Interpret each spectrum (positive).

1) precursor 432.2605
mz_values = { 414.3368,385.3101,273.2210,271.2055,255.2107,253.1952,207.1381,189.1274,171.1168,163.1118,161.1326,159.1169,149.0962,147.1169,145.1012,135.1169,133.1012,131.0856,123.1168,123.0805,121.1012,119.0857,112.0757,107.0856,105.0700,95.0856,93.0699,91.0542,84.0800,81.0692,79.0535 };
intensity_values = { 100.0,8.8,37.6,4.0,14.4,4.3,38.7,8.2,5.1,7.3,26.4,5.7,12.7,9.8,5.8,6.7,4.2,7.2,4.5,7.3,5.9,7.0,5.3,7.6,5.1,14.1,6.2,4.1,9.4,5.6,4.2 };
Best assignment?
Ion C21H38NO8+, likely [M+NH4]+ of C21H34O8; structure open. This scan alone may not settle the call. Retention time: 8.3 min.
Fragment ions: 273.2210 C19H29O+; 271.2055 C19H27O+; 255.2107 C19H27+; 253.1952 C19H25+; 207.1381 C13H19O2+; 189.1274 C13H17O+; 171.1168 C13H15+; 163.1118 C11H15O+; 161.1326 C12H17+; 159.1169 C12H15+; 149.0962 C10H13O+; 147.1169 C11H15+; 145.1012 C11H13+; 135.1169 C10H15+; 133.1012 C10H13+; 131.0856 C10H11+; 123.1168 C9H15+; 123.0805 C8H11O+; 121.1012 C9H13+; 119.0857 C9H11+; 107.0856 C8H11+; 105.0700 C8H9+; 95.0856 C7H11+; 93.0699 C7H9+; 91.0542 C7H7+; 81.0692 C6H9+; 79.0535 C6H7+

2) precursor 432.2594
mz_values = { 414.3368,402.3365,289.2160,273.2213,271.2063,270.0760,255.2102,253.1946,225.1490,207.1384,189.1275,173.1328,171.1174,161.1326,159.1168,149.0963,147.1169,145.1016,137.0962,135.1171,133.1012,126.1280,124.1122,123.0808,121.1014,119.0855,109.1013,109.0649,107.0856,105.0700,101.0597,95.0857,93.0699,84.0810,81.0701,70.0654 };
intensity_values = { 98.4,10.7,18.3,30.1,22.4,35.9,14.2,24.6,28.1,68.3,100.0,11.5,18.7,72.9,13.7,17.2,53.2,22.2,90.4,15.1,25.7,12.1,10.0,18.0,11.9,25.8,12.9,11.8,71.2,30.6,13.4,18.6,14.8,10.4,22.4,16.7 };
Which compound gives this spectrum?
Ion C21H38NO8+, likely [M+NH4]+ of C21H34O8; structure open. This scan alone may not settle the call. Retention time: 8.4 min.
Fragment ions: 289.2160 C19H29O2+; 273.2213 C19H29O+; 271.2063 C19H27O+; 255.2102 C19H27+; 253.1946 C19H25+; 225.1490 C13H21O3+; 207.1384 C13H19O2+; 189.1275 C13H17O+; 173.1328 C13H17+; 171.1174 C13H15+; 161.1326 C12H17+; 159.1168 C12H15+; 149.0963 C10H13O+; 147.1169 C11H15+; 145.1016 C11H13+; 137.0962 C9H13O+; 135.1171 C10H15+; 133.1012 C10H13+; 123.0808 C8H11O+; 121.1014 C9H13+; 119.0855 C9H11+; 109.1013 C8H13+; 109.0649 C7H9O+; 107.0856 C8H11+; 105.0700 C8H9+; 101.0597 C5H9O2+; 95.0857 C7H11+; 93.0699 C7H9+; 81.0701 C6H9+

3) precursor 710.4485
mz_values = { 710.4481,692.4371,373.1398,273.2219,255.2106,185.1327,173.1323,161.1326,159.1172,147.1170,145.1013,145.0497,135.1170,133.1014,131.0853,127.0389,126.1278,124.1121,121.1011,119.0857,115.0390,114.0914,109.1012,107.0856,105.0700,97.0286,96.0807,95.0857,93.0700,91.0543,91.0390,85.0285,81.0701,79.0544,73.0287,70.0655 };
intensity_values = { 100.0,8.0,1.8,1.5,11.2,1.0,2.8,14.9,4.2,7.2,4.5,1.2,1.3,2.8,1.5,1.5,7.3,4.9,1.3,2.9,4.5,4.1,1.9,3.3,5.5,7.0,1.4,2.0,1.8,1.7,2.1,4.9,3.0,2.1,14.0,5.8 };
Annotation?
[M+H]+ of C38H63NO11; a weak lead is CC1CCC2(NC1)OC1CC3C4CCC5CC(OC6OC(CO)C(OC7OCC(O)C(O)C7O)C(O)C6O)CCC5(C)C4CCC3(C)C1C2C or something close to it. Retention time: 8.6 min.
Fragment ions: 710.4481 C38H64NO11+ (precursor); 692.4371 C38H62NO10+ (loss of H2O); 273.2219 C19H29O+; 255.2106 C19H27+; 185.1327 C14H17+; 173.1323 C13H17+; 161.1326 C12H17+; 159.1172 C12H15+; 147.1170 C11H15+; 145.1013 C11H13+; 145.0497 C6H9O4+; 135.1170 C10H15+; 133.1014 C10H13+; 131.0853 C10H11+; 127.0389 C6H7O3+; 126.1278 C8H16N+; 124.1121 C8H14N+; 121.1011 C9H13+; 119.0857 C9H11+; 115.0390 C5H7O3+; 114.0914 C6H12NO+; 109.1012 C8H13+; 107.0856 C8H11+; 105.0700 C8H9+; 97.0286 C5H5O2+; 96.0807 C6H10N+; 95.0857 C7H11+; 93.0700 C7H9+; 91.0543 C7H7+; 91.0390 C3H7O3+; 85.0285 C4H5O2+; 81.0701 C6H9+; 79.0544 C6H7+; 73.0287 C3H5O2+; 70.0655 C4H8N+
Possible structures for C38H63NO11 [M+H]+ (probability): CC1CCC2(NC1)OC1CC3C4CCC5CC(OC6OC(CO)C(OC7OCC(O)C(O)C7O)C(O)C6O)CCC5(C)C4CCC3(C)C1C2C, p=0.33; CC1CCC2(NC1)OC1CC3C4CCC5CC(OC6OC(CO)C(O)C(OC7OCC(O)C(O)C7O)C6O)CCC5(C)C4CCC3(C)C1C2C, p=0.04; CC1CCC2(NC1)OC1CC3C4CCC5CC(OC6OC(COC7OCC(O)C(O)C7O)C(O)C(O)C6O)CCC5(C)C4CCC3(C)C1C2C, p=0.03; none of these, p=0.60

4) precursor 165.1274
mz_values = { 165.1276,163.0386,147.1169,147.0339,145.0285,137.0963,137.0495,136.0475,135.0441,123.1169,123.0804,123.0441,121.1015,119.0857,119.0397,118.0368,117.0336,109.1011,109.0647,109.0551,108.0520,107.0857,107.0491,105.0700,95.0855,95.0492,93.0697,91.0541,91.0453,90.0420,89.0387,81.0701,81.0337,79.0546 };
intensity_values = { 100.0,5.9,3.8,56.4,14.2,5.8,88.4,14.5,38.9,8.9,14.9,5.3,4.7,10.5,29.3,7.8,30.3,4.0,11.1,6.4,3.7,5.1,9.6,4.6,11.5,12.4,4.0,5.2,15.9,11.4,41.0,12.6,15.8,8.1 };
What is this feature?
Ion formula probably C11H17O+. Possibly formed in the source. Retention time: 8.7 min.

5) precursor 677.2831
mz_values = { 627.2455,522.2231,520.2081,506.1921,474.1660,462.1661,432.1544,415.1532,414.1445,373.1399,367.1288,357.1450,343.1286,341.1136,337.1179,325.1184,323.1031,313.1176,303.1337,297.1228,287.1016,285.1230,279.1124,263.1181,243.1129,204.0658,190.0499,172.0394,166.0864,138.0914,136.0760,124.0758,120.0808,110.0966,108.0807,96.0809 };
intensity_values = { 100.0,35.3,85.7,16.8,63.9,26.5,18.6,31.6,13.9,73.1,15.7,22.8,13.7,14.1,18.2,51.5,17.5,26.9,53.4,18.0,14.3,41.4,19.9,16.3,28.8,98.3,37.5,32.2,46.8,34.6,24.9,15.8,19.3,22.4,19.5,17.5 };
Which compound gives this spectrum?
Ion C35H41N4O10+, likely [M+H]+ of C35H40N4O10; structure open. This scan alone may not settle the call. Retention time: 8.8 min.
Fragment ions: 627.2455 C34H35N4O8+ (loss of CH6O2); 522.2231 C28H32N3O7+; 520.2081 C28H30N3O7+; 506.1921 C27H28N3O7+; 474.1660 C26H24N3O6+; 462.1661 C25H24N3O6+; 432.1544 C24H22N3O5+; 415.1532 C26H23O5+; 414.1445 C24H20N3O4+; 373.1399 C19H21N2O6+; 367.1288 C20H19N2O5+; 357.1450 C19H21N2O5+; 343.1286 C18H19N2O5+; 341.1136 C18H17N2O5+; 337.1179 C19H17N2O4+; 325.1184 C18H17N2O4+; 323.1031 C18H15N2O4+; 313.1176 C17H17N2O4+; 303.1337 C16H19N2O4+; 297.1228 C17H17N2O3+; 287.1016 C15H15N2O4+; 285.1230 C16H17N2O3+; 279.1124 C17H15N2O2+; 263.1181 C17H15N2O+; 243.1129 C14H15N2O2+; 204.0658 C11H10NO3+; 190.0499 C10H8NO3+; 172.0394 C10H6NO2+; 166.0864 C9H12NO2+; 138.0914 C8H12NO+; 136.0760 C8H10NO+; 124.0758 C7H10NO+; 120.0808 C8H10N+; 110.0966 C7H12N+; 108.0807 C7H10N+; 96.0809 C6H10N+

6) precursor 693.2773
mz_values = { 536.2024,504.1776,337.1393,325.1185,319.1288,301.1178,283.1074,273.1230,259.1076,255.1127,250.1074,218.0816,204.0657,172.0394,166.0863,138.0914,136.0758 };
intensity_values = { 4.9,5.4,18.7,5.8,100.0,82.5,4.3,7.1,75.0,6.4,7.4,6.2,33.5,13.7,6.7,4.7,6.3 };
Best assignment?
Ion formula probably C35H41N4O11+. Retention time: 8.9 min.
Fragment ions: 536.2024 C28H30N3O8+; 504.1776 C27H26N3O7+; 337.1393 C16H21N2O6+; 325.1185 C18H17N2O4+; 319.1288 C16H19N2O5+; 301.1178 C16H17N2O4+; 283.1074 C16H15N2O3+; 273.1230 C15H17N2O3+; 259.1076 C14H15N2O3+; 255.1127 C15H15N2O2+; 250.1074 C13H16NO4+; 218.0816 C12H12NO3+; 204.0657 C11H10NO3+; 172.0394 C10H6NO2+; 166.0863 C9H12NO2+; 138.0914 C8H12NO+; 136.0758 C8H10NO+

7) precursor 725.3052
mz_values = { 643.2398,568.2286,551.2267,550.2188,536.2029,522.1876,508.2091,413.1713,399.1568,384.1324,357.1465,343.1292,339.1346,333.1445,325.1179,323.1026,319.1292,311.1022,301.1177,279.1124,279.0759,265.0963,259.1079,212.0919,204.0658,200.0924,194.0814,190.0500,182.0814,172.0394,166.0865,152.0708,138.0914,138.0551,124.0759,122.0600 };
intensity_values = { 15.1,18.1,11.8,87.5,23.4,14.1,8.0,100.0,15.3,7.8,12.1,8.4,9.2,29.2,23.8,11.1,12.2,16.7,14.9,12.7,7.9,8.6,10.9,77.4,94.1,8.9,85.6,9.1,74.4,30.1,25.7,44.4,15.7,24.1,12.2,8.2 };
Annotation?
Small ions: 152.0708 C8H10NO2+, 138.0914 C8H12NO+, 138.0551 C7H8NO2+, 124.0759 C7H10NO+, 122.0600 C7H8NO+. No confident formula. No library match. Retention time: 8.9 min.

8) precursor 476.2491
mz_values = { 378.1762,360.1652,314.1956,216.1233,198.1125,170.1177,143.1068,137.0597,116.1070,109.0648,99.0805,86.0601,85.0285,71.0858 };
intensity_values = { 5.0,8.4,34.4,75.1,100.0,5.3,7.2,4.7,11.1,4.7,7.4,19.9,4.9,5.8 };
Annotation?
Ion formula probably C22H38NO10+. Retention time: 8.9 min.
Fragment ions: 378.1762 C16H28NO9+ (loss of C6H10O); 360.1652 C16H26NO8+; 314.1956 C16H28NO5+; 216.1233 C10H18NO4+; 198.1125 C10H16NO3+; 170.1177 C9H16NO2+; 143.1068 C8H15O2+; 137.0597 C8H9O2+; 116.1070 C6H14NO+; 109.0648 C7H9O+; 99.0805 C6H11O+; 86.0601 C4H8NO+; 85.0285 C4H5O2+; 71.0858 C5H11+

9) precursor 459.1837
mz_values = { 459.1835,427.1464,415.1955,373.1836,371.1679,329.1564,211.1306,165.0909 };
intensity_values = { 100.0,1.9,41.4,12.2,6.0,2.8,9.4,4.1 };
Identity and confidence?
Ion C19H32NaO11+, likely [M+Na]+ of C19H32O11; structure open. This scan alone may not settle the call. Retention time: 8.9 min.
Fragment ions: 459.1835 C19H32NaO11+ (precursor); 415.1955 C18H32NaO9+ (loss of CO2); 373.1836 C16H30NaO8+ (loss of C3H2O3); 371.1679 C16H28NaO8+ (loss of C3H4O3); 329.1564 C14H26NaO7+; 211.1306 C10H20NaO3+; 165.0909 C10H13O2+

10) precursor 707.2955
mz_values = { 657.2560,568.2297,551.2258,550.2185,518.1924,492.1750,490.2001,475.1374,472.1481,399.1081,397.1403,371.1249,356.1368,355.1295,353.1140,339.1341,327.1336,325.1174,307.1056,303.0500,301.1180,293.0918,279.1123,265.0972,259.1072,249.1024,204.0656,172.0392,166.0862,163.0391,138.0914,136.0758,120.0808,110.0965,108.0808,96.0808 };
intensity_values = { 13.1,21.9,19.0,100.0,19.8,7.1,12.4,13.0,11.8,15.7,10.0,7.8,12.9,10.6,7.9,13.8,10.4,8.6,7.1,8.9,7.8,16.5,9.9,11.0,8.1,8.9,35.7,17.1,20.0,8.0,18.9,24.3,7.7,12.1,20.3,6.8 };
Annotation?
Ion C36H43N4O11+, likely [M+H]+ of C36H42N4O11; structure open. Retention time: 9.0 min.
Fragment ions: 657.2560 C35H37N4O9+ (loss of CH6O2); 568.2297 C29H34N3O9+; 550.2185 C29H32N3O8+; 518.1924 C28H28N3O7+; 492.1750 C26H26N3O7+; 490.2001 C29H30O7+•; 472.1481 C23H24N2O9+•; 397.1403 C21H21N2O6+; 371.1249 C19H19N2O6+; 356.1368 C19H20N2O5+•; 355.1295 C19H19N2O5+; 353.1140 C19H17N2O5+; 339.1341 C19H19N2O4+; 327.1336 C18H19N2O4+; 325.1174 C18H17N2O4+; 301.1180 C16H17N2O4+; 293.0918 C17H13N2O3+; 279.1123 C17H15N2O2+; 265.0972 C16H13N2O2+; 259.1072 C14H15N2O3+; 249.1024 C16H13N2O+; 204.0656 C11H10NO3+; 172.0392 C10H6NO2+; 166.0862 C9H12NO2+; 163.0391 C9H7O3+; 138.0914 C8H12NO+; 136.0758 C8H10NO+; 120.0808 C8H10N+; 110.0965 C7H12N+; 108.0808 C7H10N+; 96.0808 C6H10N+

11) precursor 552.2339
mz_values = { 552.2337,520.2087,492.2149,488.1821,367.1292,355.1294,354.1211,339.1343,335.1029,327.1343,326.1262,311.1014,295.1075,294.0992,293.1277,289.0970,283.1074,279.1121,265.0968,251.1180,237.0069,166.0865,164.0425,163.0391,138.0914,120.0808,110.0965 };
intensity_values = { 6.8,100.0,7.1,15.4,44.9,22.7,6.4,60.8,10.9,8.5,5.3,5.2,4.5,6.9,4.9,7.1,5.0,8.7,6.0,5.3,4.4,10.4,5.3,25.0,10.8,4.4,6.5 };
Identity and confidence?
Ion C29H34N3O8+, likely [M+H]+ of C29H33N3O8; structure open. Retention time: 9.0 min.
Fragment ions: 552.2337 C29H34N3O8+ (precursor); 520.2087 C28H30N3O7+ (loss of CH4O); 488.1821 C27H26N3O6+ (loss of C2H8O2); 367.1292 C20H19N2O5+; 355.1294 C19H19N2O5+; 339.1343 C19H19N2O4+; 335.1029 C19H15N2O4+; 327.1343 C18H19N2O4+; 311.1014 C17H15N2O4+; 295.1075 C17H15N2O3+; 293.1277 C18H17N2O2+; 289.0970 C18H13N2O2+; 283.1074 C16H15N2O3+; 279.1121 C17H15N2O2+; 265.0968 C16H13N2O2+; 251.1180 C16H15N2O+; 166.0865 C9H12NO2+; 163.0391 C9H7O3+; 138.0914 C8H12NO+; 120.0808 C8H10N+; 110.0965 C7H12N+

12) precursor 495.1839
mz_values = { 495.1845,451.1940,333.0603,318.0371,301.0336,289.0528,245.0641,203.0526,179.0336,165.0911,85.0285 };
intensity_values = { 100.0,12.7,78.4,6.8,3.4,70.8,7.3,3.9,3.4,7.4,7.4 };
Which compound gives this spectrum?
Ion C22H32NaO11+, likely [M+Na]+ of C22H32O11; structure open. Retention time: 9.0 min.
Fragment ions: 495.1845 C22H32NaO11+ (precursor); 451.1940 C21H32NaO9+ (loss of CO2); 289.0528 C9H14NaO9+; 245.0641 C8H14NaO7+; 203.0526 C6H12NaO6+; 179.0336 C9H7O4+; 165.0911 C10H13O2+; 85.0285 C4H5O2+

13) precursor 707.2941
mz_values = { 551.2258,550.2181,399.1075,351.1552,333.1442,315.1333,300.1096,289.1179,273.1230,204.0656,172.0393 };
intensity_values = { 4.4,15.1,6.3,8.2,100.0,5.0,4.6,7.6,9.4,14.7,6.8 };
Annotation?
Ion C36H43N4O11+, likely [M+H]+ of C36H42N4O11; structure open. This scan alone may not settle the call. Retention time: 9.1 min.
Fragment ions: 550.2181 C29H32N3O8+; 351.1552 C17H23N2O6+; 333.1442 C17H21N2O5+; 315.1333 C17H19N2O4+; 289.1179 C15H17N2O4+; 273.1230 C15H17N2O3+; 204.0656 C11H10NO3+; 172.0393 C10H6NO2+

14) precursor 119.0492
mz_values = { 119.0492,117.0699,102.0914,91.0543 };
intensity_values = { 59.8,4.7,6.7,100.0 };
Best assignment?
Composition C8H7O+; not identified further. Retention time: 9.1 min.
Fragment ions: 119.0492 C8H7O+ (precursor); 91.0543 C7H7+ (loss of CO)
Possible structures (probability): Phenylacetic acid, O=C(O)Cc1ccccc1 as [M+H-H2O]+, p=0.30; 4-ethenylidenecyclohexa-2,5-dien-1-one, C=C=C1C=CC(=O)C=C1 as [M+H]+, p=0.04; none of these, p=0.66

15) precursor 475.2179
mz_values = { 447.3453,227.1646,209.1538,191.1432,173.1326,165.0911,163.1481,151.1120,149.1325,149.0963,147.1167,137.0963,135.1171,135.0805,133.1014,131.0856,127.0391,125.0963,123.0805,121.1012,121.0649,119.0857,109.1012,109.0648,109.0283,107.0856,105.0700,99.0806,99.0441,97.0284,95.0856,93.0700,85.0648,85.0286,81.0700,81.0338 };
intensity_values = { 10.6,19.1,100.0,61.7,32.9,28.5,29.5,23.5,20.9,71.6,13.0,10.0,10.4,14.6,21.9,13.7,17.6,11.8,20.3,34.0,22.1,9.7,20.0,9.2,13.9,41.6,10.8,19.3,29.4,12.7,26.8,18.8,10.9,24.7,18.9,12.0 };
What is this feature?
Ion C22H35O11+, likely [M+H]+ of C22H34O11; structure open. Retention time: 9.2 min.
Fragment ions: 227.1646 C13H23O3+; 209.1538 C13H21O2+; 191.1432 C13H19O+; 173.1326 C13H17+; 165.0911 C10H13O2+; 163.1481 C12H19+; 151.1120 C10H15O+; 149.1325 C11H17+; 149.0963 C10H13O+; 147.1167 C11H15+; 137.0963 C9H13O+; 135.1171 C10H15+; 135.0805 C9H11O+; 133.1014 C10H13+; 131.0856 C10H11+; 127.0391 C6H7O3+; 125.0963 C8H13O+; 123.0805 C8H11O+; 121.1012 C9H13+; 121.0649 C8H9O+; 119.0857 C9H11+; 109.1012 C8H13+; 109.0648 C7H9O+; 109.0283 C6H5O2+; 107.0856 C8H11+; 105.0700 C8H9+; 99.0806 C6H11O+; 99.0441 C5H7O2+; 97.0284 C5H5O2+; 95.0856 C7H11+; 93.0700 C7H9+; 85.0648 C5H9O+; 85.0286 C4H5O2+; 81.0700 C6H9+; 81.0338 C5H5O+

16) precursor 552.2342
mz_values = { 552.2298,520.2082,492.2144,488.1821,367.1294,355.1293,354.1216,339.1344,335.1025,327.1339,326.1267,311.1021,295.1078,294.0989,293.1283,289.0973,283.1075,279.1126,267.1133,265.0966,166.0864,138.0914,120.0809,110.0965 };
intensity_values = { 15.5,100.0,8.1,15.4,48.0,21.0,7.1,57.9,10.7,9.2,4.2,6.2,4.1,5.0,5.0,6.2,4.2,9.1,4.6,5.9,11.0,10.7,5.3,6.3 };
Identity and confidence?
Ion C29H34N3O8+, likely [M+H]+ of C29H33N3O8; structure open. Likely class: Tetrapyrroles and derivatives. Retention time: 9.2 min.
Fragment ions: 552.2298 C29H34N3O8+ (precursor); 520.2082 C28H30N3O7+ (loss of CH4O); 488.1821 C27H26N3O6+ (loss of C2H8O2); 367.1294 C20H19N2O5+; 355.1293 C19H19N2O5+; 339.1344 C19H19N2O4+; 335.1025 C19H15N2O4+; 327.1339 C18H19N2O4+; 311.1021 C17H15N2O4+; 295.1078 C17H15N2O3+; 293.1283 C18H17N2O2+; 289.0973 C18H13N2O2+; 283.1075 C16H15N2O3+; 279.1126 C17H15N2O2+; 267.1133 C16H15N2O2+; 265.0966 C16H13N2O2+; 166.0864 C9H12NO2+; 138.0914 C8H12NO+; 120.0809 C8H10N+; 110.0965 C7H12N+

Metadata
Source: Solanum lycopersicum
Mass spectrometer: Q Exactive
Study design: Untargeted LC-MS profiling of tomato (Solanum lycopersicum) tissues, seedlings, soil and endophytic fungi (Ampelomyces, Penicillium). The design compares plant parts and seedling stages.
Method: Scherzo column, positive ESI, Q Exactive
Time: 3 days post planting
Extract: methanol-water (1:1)
Material: Seedling
Dataset: Tomato Endophyte Positive Mode
Keywords: Tomato, Endophyte
